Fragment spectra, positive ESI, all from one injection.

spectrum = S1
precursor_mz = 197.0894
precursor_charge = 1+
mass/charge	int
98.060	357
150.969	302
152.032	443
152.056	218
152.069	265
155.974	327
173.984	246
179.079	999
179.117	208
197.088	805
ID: Neutral losses: H2O to 179.079, CH3NO to 152.069, C2H7N to 152.032. Fragments with one fitting formula: 98.060 C5H8NO+. Formula candidates: C7H14N2NaO3+, score 0.20. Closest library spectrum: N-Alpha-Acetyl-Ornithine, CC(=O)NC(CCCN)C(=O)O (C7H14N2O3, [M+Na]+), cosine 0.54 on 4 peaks; too weak to name it. Retention 0.4 min.

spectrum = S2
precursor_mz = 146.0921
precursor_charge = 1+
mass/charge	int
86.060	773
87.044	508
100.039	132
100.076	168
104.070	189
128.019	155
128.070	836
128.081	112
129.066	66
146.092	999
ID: Likely formula C5H11N3O2 ([M+H]+, ion C5H12N3O2+). Estimated probability 0.96. Retention 0.4 min.
Chance of each structure for C5H11N3O2 [M+H]+: 0.48 4-guanidinobutanoic acid, NC(N)=NCCCC(=O)O | 0.08 4-(hydrazinylmethylideneamino)butanoic acid, NN=CNCCCC(=O)O | 0.44 not listed
Fragment ions: 86.060: C4H8NO+ loss of CH4N2O | 87.044: C4H7O2+ loss of CH5N3 | 100.039: C4H6NO2+ loss of CH6N2 | 104.070: C4H10NO2+ loss of CH2N2 | 128.081: C5H10N3O+ loss of H2O | 129.066: C5H9N2O2+ loss of NH3 | 146.092: C5H12N3O2+ (precursor)

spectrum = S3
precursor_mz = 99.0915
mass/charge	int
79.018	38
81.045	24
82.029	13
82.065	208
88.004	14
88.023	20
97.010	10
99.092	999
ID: Likely formula C5H10N2 ([M+H]+, ion C5H11N2+). Estimated probability 0.85. Retention 0.4 min.
Chance of each structure for C5H10N2 [M+H]+: 0.08 5-aminopentanenitrile, N#CCCCCN | 0.04 3-methylbut-2-enimidamide, CC(C)=CC(=N)N | 0.88 not listed
Fragment ions: 82.065: C5H8N+ loss of NH3 | 99.092: C5H11N2+ (precursor)

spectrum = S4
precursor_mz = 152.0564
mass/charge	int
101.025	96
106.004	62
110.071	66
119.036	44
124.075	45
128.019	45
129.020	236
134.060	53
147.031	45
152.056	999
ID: The ion is C5H6N5O+. This scan alone may not settle the call. Retention 0.4 min.

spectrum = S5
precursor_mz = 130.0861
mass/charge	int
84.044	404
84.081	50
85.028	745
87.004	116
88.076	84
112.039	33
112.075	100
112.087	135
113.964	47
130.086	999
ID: Likely formula C6H11NO2 ([M+H]+, ion C6H12NO2+). Estimated probability 0.90. Retention 0.4 min.
Chance of each structure for C6H11NO2 [M+H]+: 0.05 N-ethyl-3-oxobutanamide, CCNC(=O)CC(C)=O | 0.05 N,N-Dimethylacetoacetamide, CC(=O)CC(=O)N(C)C | 0.90 not listed
Fragment ions: 84.044: C4H6NO+ loss of C2H6O | 84.081: C5H10N+ loss of CH2O2 | 85.028: C4H5O2+ loss of C2H7N | 88.076: C4H10NO+ loss of C2H2O | 112.075: C6H10NO+ loss of H2O | 130.086: C6H12NO2+ (precursor)

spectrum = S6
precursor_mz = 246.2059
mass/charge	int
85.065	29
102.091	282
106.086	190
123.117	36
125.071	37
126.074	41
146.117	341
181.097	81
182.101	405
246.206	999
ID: The ion is C13H28NO3+. Estimated probability 0.98. Retention 0.5 min.
Chance of each structure for C13H27NO3 [M+H]+: 0.20 CC1(C)CC(O)CC(C)(C)N1CCOCCO (in silico) | 0.07 CC1(C)CC(OCCO)CC(C)(C)N1CCO | 0.73 not listed
Fragment ions: 85.065: C5H9O+ | 102.091: C5H12NO+ | 106.086: C4H12NO2+ | 123.117: C9H15+ | 146.117: C7H16NO2+ | 246.206: C13H28NO3+ (precursor)

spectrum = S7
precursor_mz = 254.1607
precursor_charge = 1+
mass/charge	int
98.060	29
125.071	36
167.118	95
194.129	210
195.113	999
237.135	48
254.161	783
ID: [M+H]+ of C11H19N5O2; a weak lead is Verpacamide A, NC(N)=NCCCC1NC(=O)C2CCCN2C1=O or something close to it. Likely class: Carboxylic acids and derivatives. Estimated probability 0.60. Retention 0.5 min.
Chance of each structure for C11H19N5O2 [M+H]+: 0.60 Verpacamide A, NC(N)=NCCCC1NC(=O)C2CCCN2C1=O | 0.40 not listed
Fragment ions: 167.118: C9H15N2O+ loss of C2H5N3O | 194.129: C10H16N3O+ loss of CH4N2O | 195.113: C10H15N2O2+ loss of CH5N3 | 237.135: C11H17N4O2+ loss of NH3 | 254.161: C11H20N5O2+ (precursor)

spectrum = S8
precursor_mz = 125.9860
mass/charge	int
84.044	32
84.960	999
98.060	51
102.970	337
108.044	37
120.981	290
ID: Reads as calcium adduct ion (CaC3H4NO2+). Estimated probability 0.65. Retention 0.5 min.

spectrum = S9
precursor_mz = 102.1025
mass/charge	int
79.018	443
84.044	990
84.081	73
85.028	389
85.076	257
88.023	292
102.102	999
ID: Likely formula C4H11N3 ([M+H]+, ion C4H12N3+). Retention 0.5 min.

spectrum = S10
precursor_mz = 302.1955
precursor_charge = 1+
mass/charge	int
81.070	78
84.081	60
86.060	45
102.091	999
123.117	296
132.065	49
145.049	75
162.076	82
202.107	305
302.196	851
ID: [M+H]+ of C15H27NO5; best candidate, uncertain: CC1(C)CC(OC(=O)CCC(=O)O)CC(C)(C)N1CCO. Estimated probability 0.54. Retention 0.5 min.
Chance of each structure for C15H27NO5 [M+H]+: 0.54 CC1(C)CC(OC(=O)CCC(=O)O)CC(C)(C)N1CCO | 0.07 CC1(C)CC(O)CC(C)(C)N1CCOC(=O)CCC(=O)O | 0.03 CCON1C(C)(C)CC(OC(=O)CCC(=O)O)CC1(C)C | 0.36 not listed
Fragment ions: 81.070: C6H9+ | 84.081: C5H10N+ | 86.060: C4H8NO+ | 102.091: C5H12NO+ | 123.117: C9H15+ | 132.065: C5H10NO3+ | 145.049: C6H9O4+ | 162.076: C6H12NO4+ | 202.107: C9H16NO4+ | 302.196: C15H28NO5+ (precursor)

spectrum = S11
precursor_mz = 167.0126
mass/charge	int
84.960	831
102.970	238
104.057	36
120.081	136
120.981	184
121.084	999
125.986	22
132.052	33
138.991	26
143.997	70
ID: Reads as calcium adduct ion (CaC5H7N2O2+). This scan alone may not settle the call. Estimated probability 0.87. Retention 0.5 min.

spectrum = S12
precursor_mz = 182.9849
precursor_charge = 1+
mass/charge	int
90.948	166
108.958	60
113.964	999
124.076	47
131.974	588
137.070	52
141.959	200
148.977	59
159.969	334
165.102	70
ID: Reads as iron adduct ion (FeC5H7N2O2+). Estimated probability 0.91. Retention 0.5 min.

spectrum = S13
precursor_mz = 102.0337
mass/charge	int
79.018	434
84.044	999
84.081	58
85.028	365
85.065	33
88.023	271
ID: No formula scored well. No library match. Retention 0.6 min.

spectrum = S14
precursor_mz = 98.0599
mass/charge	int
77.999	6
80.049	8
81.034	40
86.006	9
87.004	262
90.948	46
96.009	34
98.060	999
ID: The ion is C5H8NO+. Retention 0.6 min.

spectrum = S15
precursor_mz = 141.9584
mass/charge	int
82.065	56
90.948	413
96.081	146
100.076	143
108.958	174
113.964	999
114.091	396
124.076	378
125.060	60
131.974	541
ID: Reads as iron adduct ion (FeC3H4NO2+). Estimated probability 0.97. Retention 0.6 min.

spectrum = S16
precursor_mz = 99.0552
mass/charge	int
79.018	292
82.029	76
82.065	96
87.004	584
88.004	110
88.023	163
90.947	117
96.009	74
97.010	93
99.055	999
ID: The ion is C4H7N2O+. This scan alone may not settle the call. Retention 0.6 min.

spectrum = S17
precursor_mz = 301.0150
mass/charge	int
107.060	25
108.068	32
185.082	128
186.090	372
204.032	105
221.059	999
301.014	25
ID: Neutral losses: SO3 to 221.059. Formula candidates: C10H10ClN4O3S+, score 0.30. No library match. Retention 0.6 min.

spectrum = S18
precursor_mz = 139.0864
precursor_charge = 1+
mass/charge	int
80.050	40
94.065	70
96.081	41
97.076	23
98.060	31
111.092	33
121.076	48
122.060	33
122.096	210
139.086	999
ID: Likely formula C7H10N2O ([M+H]+, ion C7H11N2O+). Estimated probability 0.79. Retention 0.6 min.
Fragment ions: 80.050: C5H6N+ loss of C2H5NO | 94.065: C6H8N+ loss of CH3NO | 96.081: C6H10N+ loss of HNCO | 97.076: C5H9N2+ loss of C2H2O | 98.060: C5H8NO+ loss of C2H3N | 111.092: C6H11N2+ loss of CO | 121.076: C7H9N2+ loss of H2O | 122.060: C7H8NO+ loss of NH3 | 139.086: C7H11N2O+ (precursor)

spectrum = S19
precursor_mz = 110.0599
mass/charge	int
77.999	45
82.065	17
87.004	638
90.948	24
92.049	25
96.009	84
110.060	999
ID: Tentative composition C6H8NO+. Retention 0.6 min.

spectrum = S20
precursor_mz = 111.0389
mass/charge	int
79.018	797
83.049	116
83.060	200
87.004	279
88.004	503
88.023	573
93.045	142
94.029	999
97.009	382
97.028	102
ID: No formula scored well. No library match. Retention 0.6 min.

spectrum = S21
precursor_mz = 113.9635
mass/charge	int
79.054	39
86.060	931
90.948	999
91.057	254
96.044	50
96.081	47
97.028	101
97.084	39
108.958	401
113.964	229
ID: No formula scored well. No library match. Retention 0.7 min.

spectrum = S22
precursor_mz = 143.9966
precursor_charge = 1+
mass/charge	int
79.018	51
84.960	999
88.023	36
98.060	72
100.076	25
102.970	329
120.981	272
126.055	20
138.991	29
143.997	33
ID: Reads as calcium adduct ion (CaC3H6NO3+). Estimated probability 0.58. Retention 0.7 min.

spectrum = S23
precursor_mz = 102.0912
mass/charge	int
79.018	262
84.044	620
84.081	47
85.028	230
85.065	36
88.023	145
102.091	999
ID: The ion is C5H12NO+. Retention 0.7 min.

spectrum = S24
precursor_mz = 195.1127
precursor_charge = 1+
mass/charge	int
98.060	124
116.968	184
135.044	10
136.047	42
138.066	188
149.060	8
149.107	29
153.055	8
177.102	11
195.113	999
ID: The ion is C10H15N2O2+. Retention 0.8 min.

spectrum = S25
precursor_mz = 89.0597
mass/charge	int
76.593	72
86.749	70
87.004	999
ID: The ion is C4H9O2+. This scan alone may not settle the call. Retention 0.9 min.

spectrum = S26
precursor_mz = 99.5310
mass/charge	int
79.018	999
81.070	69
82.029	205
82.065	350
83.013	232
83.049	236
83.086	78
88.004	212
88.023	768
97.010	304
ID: No formula scored well. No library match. Retention 0.9 min.

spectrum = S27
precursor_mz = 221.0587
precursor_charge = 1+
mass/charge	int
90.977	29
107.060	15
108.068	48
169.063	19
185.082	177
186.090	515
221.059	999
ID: Likely formula C10H9ClN4 ([M+H]+, ion C10H10ClN4+). Estimated probability 0.77. Retention 0.9 min.
Chance of each structure for C10H9ClN4 [M+H]+: 0.22 4-N-(6-chloropyridazin-3-yl)benzene-1,4-diamine, Nc1ccc(Nc2ccc(Cl)nn2)cc1 | 0.03 Nc1ccc(Nc2nccc(Cl)n2)cc1 (in silico) | 0.75 not listed
Fragment ions: 185.082: C10H9N4+ loss of HCl | 186.090: C10H10N4+• | 221.059: C10H10ClN4+ (precursor)

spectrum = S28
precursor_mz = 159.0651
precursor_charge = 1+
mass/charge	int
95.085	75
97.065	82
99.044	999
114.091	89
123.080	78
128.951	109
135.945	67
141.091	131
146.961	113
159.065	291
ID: Tentative composition C7H11O4+. Estimated probability 0.51. Retention 0.9 min.
Fragment ions: 97.065: C6H9O+ loss of CH2O3 | 99.044: C5H7O2+ loss of C2H4O2 | 159.065: C7H11O4+ (precursor)

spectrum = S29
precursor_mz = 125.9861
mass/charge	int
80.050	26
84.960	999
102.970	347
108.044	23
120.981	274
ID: Reads as calcium adduct ion (CaC3H4NO2+). Estimated probability 0.65. Retention 1.0 min.

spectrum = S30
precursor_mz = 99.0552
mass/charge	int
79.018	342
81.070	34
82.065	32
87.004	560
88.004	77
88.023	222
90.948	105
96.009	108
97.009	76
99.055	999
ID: Tentative composition C4H7N2O+. This scan alone may not settle the call. Much of the strong signal is not assigned to this ion. Retention 1.0 min.

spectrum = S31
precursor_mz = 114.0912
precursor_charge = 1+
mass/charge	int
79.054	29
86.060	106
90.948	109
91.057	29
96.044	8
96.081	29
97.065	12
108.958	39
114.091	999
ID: The ion is C6H12NO+. Retention 1.1 min.

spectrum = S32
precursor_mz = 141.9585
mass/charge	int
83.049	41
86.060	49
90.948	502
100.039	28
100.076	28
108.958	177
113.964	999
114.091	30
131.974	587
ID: Reads as iron adduct ion (FeC3H4NO2+). Estimated probability 0.97. Retention 1.2 min.

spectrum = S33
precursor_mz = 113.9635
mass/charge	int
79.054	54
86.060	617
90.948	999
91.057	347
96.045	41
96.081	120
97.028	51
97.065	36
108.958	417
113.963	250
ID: No formula scored well. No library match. Retention 1.2 min.

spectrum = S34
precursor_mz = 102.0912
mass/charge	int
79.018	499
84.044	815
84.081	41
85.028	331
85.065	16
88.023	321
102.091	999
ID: The ion is C5H12NO+. Retention 1.2 min.

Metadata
Species: Homo sapiens
Mass spectrometer: Q Exactive
Preparation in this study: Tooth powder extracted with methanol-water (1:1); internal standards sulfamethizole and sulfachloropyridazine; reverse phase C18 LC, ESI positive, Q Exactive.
Material: tooth powder
Method: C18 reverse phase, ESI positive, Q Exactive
Extract: methanol-water (1:1)
Clinical group: no disease reported
Dataset: phase2 1000 teeth
Repository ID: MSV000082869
